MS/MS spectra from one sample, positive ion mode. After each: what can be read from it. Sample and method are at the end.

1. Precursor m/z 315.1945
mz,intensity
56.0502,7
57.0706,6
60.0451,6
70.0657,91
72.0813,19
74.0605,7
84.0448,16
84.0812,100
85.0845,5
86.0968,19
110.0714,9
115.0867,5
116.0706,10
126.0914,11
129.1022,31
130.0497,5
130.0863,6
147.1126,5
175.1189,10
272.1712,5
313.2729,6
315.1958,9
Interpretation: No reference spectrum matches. Formula: undetermined. Small ions: 110.0714 C5H8N3+, 86.0968 C5H12N+, 84.0812 C5H10N+, 84.0448 C4H6NO+, 74.0605 C3H8NO+, 72.0813 C4H10N+, 70.0657 C4H8N+, 60.0451 C2H6NO+, 57.0706 C4H9+, 56.0502 C3H6N+. Commonly read as 86.0968 (leucine or isoleucine immonium), 84.0812 (lysine or pipecolate immonium), 84.0448 (glutamate or glutamine fragment), though other structures fit. RT = 0.6 min

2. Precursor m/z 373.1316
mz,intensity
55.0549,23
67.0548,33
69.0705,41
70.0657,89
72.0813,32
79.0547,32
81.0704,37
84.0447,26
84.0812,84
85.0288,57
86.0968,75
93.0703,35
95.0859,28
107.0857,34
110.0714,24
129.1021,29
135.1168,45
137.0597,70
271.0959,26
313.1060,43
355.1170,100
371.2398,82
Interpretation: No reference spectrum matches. Formula: undetermined. Small ions: 135.1168 C10H15+, 110.0714 C5H8N3+, 107.0857 C8H11+, 95.0859 C7H11+, 93.0703 C7H9+, 86.0968 C5H12N+, 85.0288 C4H5O2+, 84.0812 C5H10N+, 84.0447 C4H6NO+, 81.0704 C6H9+, 79.0547 C6H7+, 72.0813 C4H10N+, 70.0657 C4H8N+, 69.0705 C5H9+, 67.0548 C5H7+, 55.0549 C4H7+. Commonly read as 110.0714 (histidine immonium), 86.0968 (leucine or isoleucine immonium), 84.0812 (lysine or pipecolate immonium), though other structures fit. RT = 2.5 min

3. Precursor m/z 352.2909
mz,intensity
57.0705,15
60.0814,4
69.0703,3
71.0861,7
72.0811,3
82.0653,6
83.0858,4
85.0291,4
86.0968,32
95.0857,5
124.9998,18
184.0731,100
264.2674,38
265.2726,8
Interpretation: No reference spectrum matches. Formula: undetermined. Small ions: 86.0968 C5H12N+, 82.0653 C5H8N+, 71.0861 C5H11+, 57.0705 C4H9+. RT = 4.2 min

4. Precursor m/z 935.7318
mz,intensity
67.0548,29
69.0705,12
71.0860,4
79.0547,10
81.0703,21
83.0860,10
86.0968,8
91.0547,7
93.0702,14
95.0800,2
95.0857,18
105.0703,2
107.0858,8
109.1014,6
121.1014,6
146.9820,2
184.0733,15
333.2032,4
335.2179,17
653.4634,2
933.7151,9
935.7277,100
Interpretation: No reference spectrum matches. Formula: undetermined. Small ions: 121.1014 C9H13+, 109.1014 C8H13+, 107.0858 C8H11+, 105.0703 C8H9+, 95.0857 C7H11+, 93.0702 C7H9+, 91.0547 C7H7+, 86.0968 C5H12N+, 83.0860 C6H11+, 81.0703 C6H9+, 79.0547 C6H7+, 71.0860 C5H11+, 69.0705 C5H9+, 67.0548 C5H7+. Commonly read as 91.0547 (benzyl or tropylium), though other structures fit. RT = 4.4 min

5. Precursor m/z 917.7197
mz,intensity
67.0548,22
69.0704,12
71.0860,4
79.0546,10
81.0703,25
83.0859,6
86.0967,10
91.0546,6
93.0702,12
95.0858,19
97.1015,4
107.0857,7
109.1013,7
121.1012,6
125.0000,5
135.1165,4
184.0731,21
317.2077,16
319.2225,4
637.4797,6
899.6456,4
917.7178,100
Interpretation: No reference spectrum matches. Formula: undetermined. Small ions: 135.1165 C10H15+, 121.1012 C9H13+, 109.1013 C8H13+, 107.0857 C8H11+, 97.1015 C7H13+, 95.0858 C7H11+, 93.0702 C7H9+, 91.0546 C7H7+, 86.0967 C5H12N+, 83.0859 C6H11+, 81.0703 C6H9+, 79.0546 C6H7+, 71.0860 C5H11+, 69.0704 C5H9+, 67.0548 C5H7+. Commonly read as 91.0546 (benzyl or tropylium), though other structures fit. RT = 5.4 min

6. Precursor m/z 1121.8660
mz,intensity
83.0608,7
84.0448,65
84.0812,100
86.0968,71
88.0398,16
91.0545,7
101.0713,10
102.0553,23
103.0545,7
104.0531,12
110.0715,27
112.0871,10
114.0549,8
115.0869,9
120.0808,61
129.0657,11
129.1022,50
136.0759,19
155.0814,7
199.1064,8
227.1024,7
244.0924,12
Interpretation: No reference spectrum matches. Formula: undetermined. Small ions: 129.0657 C5H9N2O2+, 120.0808 C8H10N+, 115.0869 C5H11N2O+, 114.0549 C5H8NO2+, 112.0871 C5H10N3+, 110.0715 C5H8N3+, 103.0545 C8H7+, 102.0553 C4H8NO2+, 101.0713 C4H9N2O+, 91.0545 C7H7+, 88.0398 C3H6NO2+, 86.0968 C5H12N+, 84.0812 C5H10N+, 84.0448 C4H6NO+, 83.0608 C4H7N2+. Commonly read as 120.0808 (phenylalanine immonium), 110.0715 (histidine immonium), 86.0968 (leucine or isoleucine immonium), though other structures fit. RT = 6.1 min

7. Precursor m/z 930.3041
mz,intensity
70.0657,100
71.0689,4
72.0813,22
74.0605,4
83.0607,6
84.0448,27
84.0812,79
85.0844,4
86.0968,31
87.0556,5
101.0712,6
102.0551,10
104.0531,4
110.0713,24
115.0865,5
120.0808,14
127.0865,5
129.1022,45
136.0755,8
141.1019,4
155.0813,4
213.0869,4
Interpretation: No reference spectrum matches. Formula: undetermined. Small ions: 120.0808 C8H10N+, 115.0865 C5H11N2O+, 110.0713 C5H8N3+, 102.0551 C4H8NO2+, 101.0712 C4H9N2O+, 86.0968 C5H12N+, 84.0812 C5H10N+, 84.0448 C4H6NO+, 83.0607 C4H7N2+, 72.0813 C4H10N+, 70.0657 C4H8N+. Commonly read as 110.0713 (histidine immonium), 86.0968 (leucine or isoleucine immonium), 84.0812 (lysine or pipecolate immonium), though other structures fit. RT = 6.2 min

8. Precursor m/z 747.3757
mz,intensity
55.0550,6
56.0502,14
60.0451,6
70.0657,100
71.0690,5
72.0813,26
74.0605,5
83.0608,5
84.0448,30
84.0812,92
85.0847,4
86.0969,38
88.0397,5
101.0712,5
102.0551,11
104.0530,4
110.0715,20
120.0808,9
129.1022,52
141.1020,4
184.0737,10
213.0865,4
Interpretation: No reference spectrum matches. Formula: undetermined. Small ions: 120.0808 C8H10N+, 110.0715 C5H8N3+, 102.0551 C4H8NO2+, 86.0969 C5H12N+, 84.0812 C5H10N+, 84.0448 C4H6NO+, 83.0608 C4H7N2+, 72.0813 C4H10N+, 70.0657 C4H8N+, 60.0451 C2H6NO+, 56.0502 C3H6N+, 55.0550 C4H7+. Commonly read as 110.0715 (histidine immonium), 84.0812 (lysine or pipecolate immonium), 84.0448 (glutamate or glutamine fragment), though other structures fit. RT = 6.2 min

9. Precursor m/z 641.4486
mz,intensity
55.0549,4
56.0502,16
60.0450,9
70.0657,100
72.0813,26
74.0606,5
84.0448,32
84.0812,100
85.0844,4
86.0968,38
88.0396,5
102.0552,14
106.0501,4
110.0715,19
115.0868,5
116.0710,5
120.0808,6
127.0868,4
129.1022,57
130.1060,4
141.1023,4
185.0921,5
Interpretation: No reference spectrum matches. Formula: undetermined. Small ions: 120.0808 C8H10N+, 110.0715 C5H8N3+, 102.0552 C4H8NO2+, 88.0396 C3H6NO2+, 86.0968 C5H12N+, 84.0812 C5H10N+, 84.0448 C4H6NO+, 74.0606 C3H8NO+, 72.0813 C4H10N+, 70.0657 C4H8N+, 60.0450 C2H6NO+, 56.0502 C3H6N+. Commonly read as 110.0715 (histidine immonium), 86.0968 (leucine or isoleucine immonium), 84.0812 (lysine or pipecolate immonium), though other structures fit. RT = 6.2 min

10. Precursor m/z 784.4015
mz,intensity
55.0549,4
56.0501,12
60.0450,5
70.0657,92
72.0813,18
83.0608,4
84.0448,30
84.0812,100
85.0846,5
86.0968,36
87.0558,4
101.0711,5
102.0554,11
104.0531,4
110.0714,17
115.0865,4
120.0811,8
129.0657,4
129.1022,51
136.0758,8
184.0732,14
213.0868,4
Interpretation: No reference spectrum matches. Formula: undetermined. Small ions: 120.0811 C8H10N+, 110.0714 C5H8N3+, 102.0554 C4H8NO2+, 101.0711 C4H9N2O+, 86.0968 C5H12N+, 84.0812 C5H10N+, 84.0448 C4H6NO+, 72.0813 C4H10N+, 70.0657 C4H8N+, 60.0450 C2H6NO+, 56.0501 C3H6N+. Commonly read as 110.0714 (histidine immonium), 84.0812 (lysine or pipecolate immonium), 84.0448 (glutamate or glutamine fragment), though other structures fit. RT = 6.3 min

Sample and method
Sample origin: Mus musculus
Acquired on: Q Exactive Plus
Study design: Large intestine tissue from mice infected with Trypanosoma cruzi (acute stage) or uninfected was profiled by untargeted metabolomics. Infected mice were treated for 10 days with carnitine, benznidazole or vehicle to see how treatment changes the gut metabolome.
Intestine segment position: A
Time: 10 days of treatment
Treatment: benznidazole
Health: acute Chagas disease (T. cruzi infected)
Material: large intestine tissue
Data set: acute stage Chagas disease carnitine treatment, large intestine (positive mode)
